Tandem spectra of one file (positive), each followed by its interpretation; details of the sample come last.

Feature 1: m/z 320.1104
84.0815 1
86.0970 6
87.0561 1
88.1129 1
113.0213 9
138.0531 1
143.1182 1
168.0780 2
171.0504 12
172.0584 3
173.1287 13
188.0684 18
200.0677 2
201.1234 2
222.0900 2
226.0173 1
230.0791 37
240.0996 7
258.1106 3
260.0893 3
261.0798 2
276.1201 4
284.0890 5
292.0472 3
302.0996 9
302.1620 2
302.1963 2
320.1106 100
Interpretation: [M+Na]+ of C14H19NO6, probably O=C(O)C(Cc1ccccc1)NCC(=O)C(O)C(O)CO. Class: Carboxylic acids and derivatives. (p = 0.70). tR 1.0 min.
Chance of each structure for C14H19NO6 [M+Na]+: 70% O=C(O)C(Cc1ccccc1)NCC(=O)C(O)C(O)CO; 3% O=C(O)C(Cc1ccccc1)NC1OC(CO)C(O)C1O; 3% O=C(O)C(Cc1ccccc1)NCC1(O)OCC(O)C1O; 24% other
Peak assignments: 320.1106 C14H19NNaO6+ precursor; 302.0996 C14H17NNaO5+ loss of H2O; 276.1201 C13H19NNaO4+ loss of CO2; 260.0893 C12H15NNaO4+ loss of C2H4O2; 258.1106 C13H17NNaO3+ loss of CH2O3; 240.0996 C13H15NNaO2+ loss of CH4O4; 230.0791 C11H13NNaO3+ loss of C3H6O3; 200.0677 C10H11NNaO2+; 188.0684 C9H11NNaO2+; 172.0584 C5H11NNaO4+; 168.0780 C10H11NNa+; 113.0213 C3H6NaO3+; 86.0970 C5H12N+

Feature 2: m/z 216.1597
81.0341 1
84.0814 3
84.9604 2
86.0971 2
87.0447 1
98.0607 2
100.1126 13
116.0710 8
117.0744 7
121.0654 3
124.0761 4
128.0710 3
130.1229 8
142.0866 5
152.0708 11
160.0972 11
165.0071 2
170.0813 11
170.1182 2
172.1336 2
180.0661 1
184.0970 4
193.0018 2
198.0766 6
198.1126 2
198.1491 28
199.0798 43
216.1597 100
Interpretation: Tentative composition C11H22NO3+. tR 1.0 min.

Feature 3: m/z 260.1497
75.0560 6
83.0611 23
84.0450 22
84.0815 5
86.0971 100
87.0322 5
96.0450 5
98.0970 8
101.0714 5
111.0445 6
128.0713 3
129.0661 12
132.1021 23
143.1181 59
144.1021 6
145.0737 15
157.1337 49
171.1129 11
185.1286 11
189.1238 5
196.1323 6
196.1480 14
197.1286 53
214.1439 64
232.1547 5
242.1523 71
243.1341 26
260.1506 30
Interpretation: Tentative composition C12H22NO5+. Some main peaks are unassigned, so the spectrum may be mixed. tR 0.8 min.

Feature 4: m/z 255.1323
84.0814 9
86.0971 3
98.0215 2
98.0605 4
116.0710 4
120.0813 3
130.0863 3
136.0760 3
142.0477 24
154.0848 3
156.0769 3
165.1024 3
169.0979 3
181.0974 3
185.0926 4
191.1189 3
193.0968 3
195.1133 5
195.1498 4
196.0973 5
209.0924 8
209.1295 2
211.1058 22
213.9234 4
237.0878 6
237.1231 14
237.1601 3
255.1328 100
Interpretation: Tentatively Thr-Ile, CCC(C)C(NC(=O)C(N)C(C)O)C(=O)O or a related isomer (C10H20N2O4, [M+Na]+). (p = 0.54). tR 1.1 min.
Peak assignments: 255.1328 C10H20N2NaO4+ precursor; 211.1058 C8H16N2NaO3+ loss of C2H4O; 196.0973 C10H14NO3+ loss of H6NNaO; 195.1133 C10H15N2O2+ loss of H5NaO2; 185.0926 C8H13N2O3+ loss of C2H7NaO; 181.0974 C9H13N2O2+ loss of CH7NaO2; 169.0979 C8H13N2O2+ loss of C2H7NaO2; 165.1024 C9H13N2O+ loss of CH7NaO3; 154.0848 C6H13NNaO2+; 142.0477 C4H9NNaO3+; 136.0760 C8H10NO+; 130.0863 C6H12NO2+; 120.0813 C8H10N+; 116.0710 C5H10NO2+; 98.0605 C5H8NO+; 98.0215 C2H5NNaO2+; 86.0971 C5H12N+; 84.0814 C5H10N+

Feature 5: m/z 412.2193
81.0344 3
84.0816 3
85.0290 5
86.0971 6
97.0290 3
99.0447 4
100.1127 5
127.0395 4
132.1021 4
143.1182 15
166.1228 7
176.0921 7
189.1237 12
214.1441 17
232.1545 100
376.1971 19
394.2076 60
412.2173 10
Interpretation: Tentative composition C17H34NO10+. (p = 0.56). tR 0.9 min.
Peak assignments: 412.2173 C17H34NO10+ precursor; 394.2076 C17H32NO9+ loss of H2O; 376.1971 C17H30NO8+ loss of 2 H2O; 232.1545 C11H22NO4+; 214.1441 C11H20NO3+; 176.0921 C7H14NO4+; 166.1228 C10H16NO+; 132.1021 C6H14NO2+; 100.1127 C6H14N+; 99.0447 C5H7O2+; 86.0971 C5H12N+; 85.0290 C4H5O2+

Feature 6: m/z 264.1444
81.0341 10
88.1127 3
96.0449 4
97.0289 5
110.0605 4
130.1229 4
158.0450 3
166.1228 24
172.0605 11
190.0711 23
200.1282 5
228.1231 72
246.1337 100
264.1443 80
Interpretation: Tentatively 3,4,5,6-tetrahydroxy-N-(3-methylbutyl)oxane-2-carboxamide, CC(C)CCNC(=O)C1OC(O)C(O)C(O)C1O or a related isomer (C11H21NO6, [M+H]+). Class: Organooxygen compounds. (p = 0.58). tR 0.8 min.
Chance of each structure for C11H21NO6 [M+H]+: 58% 3,4,5,6-tetrahydroxy-N-(3-methylbutyl)oxane-2-carboxamide, CC(C)CCNC(=O)C1OC(O)C(O)C(O)C1O; 15% 3,4,5,6-tetrahydroxy-N-pentyloxane-2-carboxamide, CCCCCNC(=O)C1OC(O)C(O)C(O)C1O; 27% other
Peak assignments: 264.1443 C11H22NO6+ precursor; 246.1337 C11H20NO5+ loss of H2O; 228.1231 C11H18NO4+ loss of 2 H2O; 200.1282 C10H18NO3+ loss of CH2O2 + H2O; 190.0711 C7H12NO5+ loss of C4H10O; 166.1228 C10H16NO+ loss of CH6O5; 130.1229 C7H16NO+; 110.0605 C6H8NO+; 97.0289 C5H5O2+; 81.0341 C5H5O+

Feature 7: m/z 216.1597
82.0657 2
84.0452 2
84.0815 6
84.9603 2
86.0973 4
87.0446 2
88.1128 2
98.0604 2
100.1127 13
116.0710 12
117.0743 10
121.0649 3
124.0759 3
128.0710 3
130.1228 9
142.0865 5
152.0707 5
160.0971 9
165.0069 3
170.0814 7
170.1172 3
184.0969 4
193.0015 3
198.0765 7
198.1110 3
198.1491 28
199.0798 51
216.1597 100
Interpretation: Tentative composition C11H22NO3+. (p = 0.74). tR 0.9 min.
Peak assignments: 216.1597 C11H22NO3+ precursor; 198.1491 C11H20NO2+ loss of H2O; 170.1172 C9H16NO2+ loss of C2H6O; 160.0971 C7H14NO3+ loss of C4H8; 142.0865 C7H12NO2+ loss of C4H10O; 130.1228 C7H16NO+ loss of C4H6O2; 128.0710 C6H10NO2+ loss of C5H12O; 121.0649 C8H9O+ loss of C3H13NO2; 116.0710 C5H10NO2+; 100.1127 C6H14N+; 98.0604 C5H8NO+; 88.1128 C5H14N+; 86.0973 C5H12N+; 84.0815 C5H10N+; 84.0452 C4H6NO+

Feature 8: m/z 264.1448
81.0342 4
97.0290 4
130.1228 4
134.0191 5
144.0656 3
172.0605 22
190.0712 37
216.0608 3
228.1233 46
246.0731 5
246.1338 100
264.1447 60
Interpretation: Tentatively 3,4,5,6-tetrahydroxy-N-(3-methylbutyl)oxane-2-carboxamide, CC(C)CCNC(=O)C1OC(O)C(O)C(O)C1O or a related isomer (C11H21NO6, [M+H]+). (p = 0.51). tR 1.1 min.
Chance of each structure for C11H21NO6 [M+H]+: 51% 3,4,5,6-tetrahydroxy-N-(3-methylbutyl)oxane-2-carboxamide, CC(C)CCNC(=O)C1OC(O)C(O)C(O)C1O; 3% 3,4,5,6-tetrahydroxy-N-pentyloxane-2-carboxamide, CCCCCNC(=O)C1OC(O)C(O)C(O)C1O; 46% other
Peak assignments: 264.1447 C11H22NO6+ precursor; 246.1338 C11H20NO5+ loss of H2O; 228.1233 C11H18NO4+ loss of 2 H2O; 190.0712 C7H12NO5+ loss of C4H10O

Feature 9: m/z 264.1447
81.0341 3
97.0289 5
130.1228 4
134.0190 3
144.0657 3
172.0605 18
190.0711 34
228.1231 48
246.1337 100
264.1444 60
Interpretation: Tentatively 3,4,5,6-tetrahydroxy-N-(3-methylbutyl)oxane-2-carboxamide, CC(C)CCNC(=O)C1OC(O)C(O)C(O)C1O or a related isomer (C11H21NO6, [M+H]+). Class: Organooxygen compounds. (p = 0.58). tR 1.0 min.
Chance of each structure for C11H21NO6 [M+H]+: 58% 3,4,5,6-tetrahydroxy-N-(3-methylbutyl)oxane-2-carboxamide, CC(C)CCNC(=O)C1OC(O)C(O)C(O)C1O; 15% 3,4,5,6-tetrahydroxy-N-pentyloxane-2-carboxamide, CCCCCNC(=O)C1OC(O)C(O)C(O)C1O; 27% other
Peak assignments: 264.1444 C11H22NO6+ precursor; 246.1337 C11H20NO5+ loss of H2O; 228.1231 C11H18NO4+ loss of 2 H2O; 190.0711 C7H12NO5+ loss of C4H10O; 97.0289 C5H5O2+

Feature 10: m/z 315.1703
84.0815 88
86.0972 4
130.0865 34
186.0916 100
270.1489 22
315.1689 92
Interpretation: Tentative formulas, best first: C18H23N2O3+, score 0.70. The first would be C18H22N2O3 as [M+H]+. If C18H23N2O3+: assigned ions: 270.1489 C17H20NO2+, 186.0916 C12H12NO+, 130.0865 C6H12NO2+, 86.0972 C5H12N+, 84.0815 C5H10N+. Neutral losses: CH3NO to 270.1489. tR 0.9 min.

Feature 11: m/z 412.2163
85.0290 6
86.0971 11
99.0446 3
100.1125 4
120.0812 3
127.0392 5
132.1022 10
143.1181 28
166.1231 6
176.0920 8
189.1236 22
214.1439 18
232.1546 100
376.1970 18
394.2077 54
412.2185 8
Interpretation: Tentative composition C17H34NO10+. (p = 0.56). tR 0.9 min.
Peak assignments: 412.2185 C17H34NO10+ precursor; 394.2077 C17H32NO9+ loss of H2O; 376.1970 C17H30NO8+ loss of 2 H2O; 232.1546 C11H22NO4+; 214.1439 C11H20NO3+; 176.0920 C7H14NO4+; 166.1231 C10H16NO+; 132.1022 C6H14NO2+; 127.0392 C6H7O3+; 86.0971 C5H12N+; 85.0290 C4H5O2+

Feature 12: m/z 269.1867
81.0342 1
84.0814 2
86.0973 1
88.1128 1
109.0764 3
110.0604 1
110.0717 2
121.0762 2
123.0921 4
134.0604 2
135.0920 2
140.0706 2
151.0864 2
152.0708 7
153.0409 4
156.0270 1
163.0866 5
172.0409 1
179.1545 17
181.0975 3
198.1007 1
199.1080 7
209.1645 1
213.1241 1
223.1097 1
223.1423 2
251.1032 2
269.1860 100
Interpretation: Tentative formulas, best first: C14H25N2O3+, score 0.19. By mass alone: 152.0708 C8H10NO2+, 135.0920 C8H11N2+, 123.0921 C7H11N2+, 121.0762 C7H9N2+, 109.0764 C6H9N2+, 88.1128 C5H14N+, 84.0814 C5H10N+, 81.0342 C5H5O+. tR 1.1 min.

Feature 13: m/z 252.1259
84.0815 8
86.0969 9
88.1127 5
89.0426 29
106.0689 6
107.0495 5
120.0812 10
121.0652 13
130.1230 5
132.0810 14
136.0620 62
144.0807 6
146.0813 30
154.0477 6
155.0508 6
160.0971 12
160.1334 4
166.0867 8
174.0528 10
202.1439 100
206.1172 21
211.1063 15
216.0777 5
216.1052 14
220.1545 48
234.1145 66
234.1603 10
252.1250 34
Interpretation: Neutral losses: H2O to 234.1145, 2 H2O to 216.1052. By mass alone: 160.0971 C7H14NO3+, 146.0813 C6H12NO3+, 144.0807 C10H10N+, 132.0810 C9H10N+, 130.1230 C7H16NO+, 120.0812 C8H10N+, 86.0969 C5H12N+, 84.0815 C5H10N+. tR 1.0 min.

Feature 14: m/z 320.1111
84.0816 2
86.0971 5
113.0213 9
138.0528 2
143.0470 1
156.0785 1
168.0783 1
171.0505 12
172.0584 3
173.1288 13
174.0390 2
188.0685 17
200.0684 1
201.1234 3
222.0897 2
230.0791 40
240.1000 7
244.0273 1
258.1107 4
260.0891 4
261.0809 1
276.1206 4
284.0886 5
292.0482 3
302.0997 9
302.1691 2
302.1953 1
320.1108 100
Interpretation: [M+Na]+ of C14H19NO6, probably O=C(O)C(Cc1ccccc1)NCC(=O)C(O)C(O)CO. Class: Carboxylic acids and derivatives. (p = 0.70). tR 1.1 min.
Chance of each structure for C14H19NO6 [M+Na]+: 70% O=C(O)C(Cc1ccccc1)NCC(=O)C(O)C(O)CO; 3% O=C(O)C(Cc1ccccc1)NC1OC(CO)C(O)C1O; 3% O=C(O)C(Cc1ccccc1)NCC1(O)OCC(O)C1O; 24% other
Peak assignments: 320.1108 C14H19NNaO6+ precursor; 302.0997 C14H17NNaO5+ loss of H2O; 276.1206 C13H19NNaO4+ loss of CO2; 260.0891 C12H15NNaO4+ loss of C2H4O2; 258.1107 C13H17NNaO3+ loss of CH2O3; 240.1000 C13H15NNaO2+ loss of CH4O4; 230.0791 C11H13NNaO3+ loss of C3H6O3; 188.0685 C9H11NNaO2+; 172.0584 C5H11NNaO4+; 138.0528 C5H9NNaO2+; 113.0213 C3H6NaO3+; 86.0971 C5H12N+; 84.0816 C5H10N+

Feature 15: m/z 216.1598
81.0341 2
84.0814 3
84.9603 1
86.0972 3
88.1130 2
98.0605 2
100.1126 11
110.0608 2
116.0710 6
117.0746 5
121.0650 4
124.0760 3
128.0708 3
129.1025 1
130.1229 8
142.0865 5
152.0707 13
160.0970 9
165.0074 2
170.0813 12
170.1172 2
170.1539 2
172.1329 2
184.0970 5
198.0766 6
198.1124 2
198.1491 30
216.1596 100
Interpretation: C11H22NO3+; most likely C11H21NO3 as [M+H]+. No structure assigned. (p = 0.78). tR 1.1 min.
Peak assignments: 216.1596 C11H22NO3+ precursor; 198.1491 C11H20NO2+ loss of H2O; 172.1329 C9H18NO2+ loss of C2H4O; 170.1539 C10H20NO+ loss of CH2O2; 170.1172 C9H16NO2+ loss of C2H6O; 160.0970 C7H14NO3+ loss of C4H8; 142.0865 C7H12NO2+ loss of C4H10O; 130.1229 C7H16NO+ loss of C4H6O2; 128.0708 C6H10NO2+ loss of C5H12O; 121.0650 C8H9O+ loss of C3H13NO2; 116.0710 C5H10NO2+; 110.0608 C6H8NO+; 100.1126 C6H14N+; 98.0605 C5H8NO+; 88.1130 C5H14N+; 86.0972 C5H12N+; 84.0814 C5H10N+; 81.0341 C5H5O+

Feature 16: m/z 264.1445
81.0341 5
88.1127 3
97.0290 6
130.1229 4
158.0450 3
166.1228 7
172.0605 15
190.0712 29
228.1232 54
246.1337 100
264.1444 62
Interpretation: Tentatively 3,4,5,6-tetrahydroxy-N-(3-methylbutyl)oxane-2-carboxamide, CC(C)CCNC(=O)C1OC(O)C(O)C(O)C1O or a related isomer (C11H21NO6, [M+H]+). (p = 0.58). tR 0.9 min.
Chance of each structure for C11H21NO6 [M+H]+: 58% 3,4,5,6-tetrahydroxy-N-(3-methylbutyl)oxane-2-carboxamide, CC(C)CCNC(=O)C1OC(O)C(O)C(O)C1O; 15% 3,4,5,6-tetrahydroxy-N-pentyloxane-2-carboxamide, CCCCCNC(=O)C1OC(O)C(O)C(O)C1O; 27% other
Peak assignments: 264.1444 C11H22NO6+ precursor; 246.1337 C11H20NO5+ loss of H2O; 228.1232 C11H18NO4+ loss of 2 H2O; 190.0712 C7H12NO5+ loss of C4H10O; 166.1228 C10H16NO+ loss of CH6O5; 97.0290 C5H5O2+; 81.0341 C5H5O+

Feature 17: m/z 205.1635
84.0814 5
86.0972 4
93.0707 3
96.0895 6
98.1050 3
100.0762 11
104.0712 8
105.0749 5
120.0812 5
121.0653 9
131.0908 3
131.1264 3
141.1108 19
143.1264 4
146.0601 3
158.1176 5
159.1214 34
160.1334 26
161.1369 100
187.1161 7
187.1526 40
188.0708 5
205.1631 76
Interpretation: The ion is C10H22NO3+. What was isolated is the M+1 isotope of that ion. tR 1.1 min.

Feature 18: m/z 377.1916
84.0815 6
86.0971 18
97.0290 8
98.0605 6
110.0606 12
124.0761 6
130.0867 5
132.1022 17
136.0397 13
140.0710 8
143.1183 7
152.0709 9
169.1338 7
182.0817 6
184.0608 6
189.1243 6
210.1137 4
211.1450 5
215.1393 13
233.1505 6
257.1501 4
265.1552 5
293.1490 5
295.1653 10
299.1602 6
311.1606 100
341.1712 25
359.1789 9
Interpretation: Tentative composition C16H29N2O8+. Class: Carboxylic acids and derivatives. (p = 0.72). tR 1.1 min.
Peak assignments: 341.1712 C16H25N2O6+ loss of 2 H2O; 311.1606 C15H23N2O5+ loss of CH6O3; 299.1602 C14H23N2O5+ loss of C2H6O3; 295.1653 C15H23N2O4+ loss of CH6O4; 293.1490 C15H21N2O4+ loss of CH8O4; 265.1552 C14H21N2O3+; 257.1501 C12H21N2O4+; 233.1505 C10H21N2O4+; 215.1393 C10H19N2O3+; 211.1450 C11H19N2O2+; 210.1137 C11H16NO3+; 189.1243 C8H17N2O3+; 184.0608 C8H10NO4+; 182.0817 C9H12NO3+; 169.1338 C9H17N2O+; 152.0709 C8H10NO2+; 143.1183 C7H15N2O+; 140.0710 C7H10NO2+; 136.0397 C7H6NO2+; 132.1022 C6H14NO2+; 130.0867 C6H12NO2+; 124.0761 C7H10NO+; 110.0606 C6H8NO+; 98.0605 C5H8NO+; 97.0290 C5H5O2+; 86.0971 C5H12N+; 84.0815 C5H10N+

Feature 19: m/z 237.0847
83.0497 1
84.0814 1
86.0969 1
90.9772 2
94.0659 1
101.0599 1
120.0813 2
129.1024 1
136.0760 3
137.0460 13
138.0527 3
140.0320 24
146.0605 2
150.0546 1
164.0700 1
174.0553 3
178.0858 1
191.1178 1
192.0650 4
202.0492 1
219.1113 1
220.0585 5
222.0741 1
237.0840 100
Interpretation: Tentative composition C9H14N2NaO4+. (p = 0.59). tR 0.9 min.
Chance of each structure for C9H14N2O4 [M+Na]+: 12% NC(=O)CCC(=O)N1CCCC1C(=O)O (in silico); 88% other
Peak assignments: 237.0840 C9H14N2NaO4+ precursor; 220.0585 C9H11NNaO4+ loss of NH3; 150.0546 C8H8NO2+ loss of CH6NNaO2; 146.0605 C9H8NO+ loss of H6NNaO3; 140.0320 C4H7NNaO3+ loss of C5H7NO; 138.0527 C5H9NNaO2+ loss of C4H5NO2; 136.0760 C8H10NO+; 120.0813 C8H10N+; 94.0659 C6H8N+; 86.0969 C5H12N+; 84.0814 C5H10N+; 83.0497 C5H7O+

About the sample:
Source: Mus musculus
Instrument: Q Exactive
Study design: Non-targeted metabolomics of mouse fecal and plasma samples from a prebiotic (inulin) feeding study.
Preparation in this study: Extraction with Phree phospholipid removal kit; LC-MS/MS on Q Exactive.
Material: feces
Extract: Phree phospholipid removal kit
Treatment: inulin prebiotic
Project: Plasma and Fecal Samples
MassIVE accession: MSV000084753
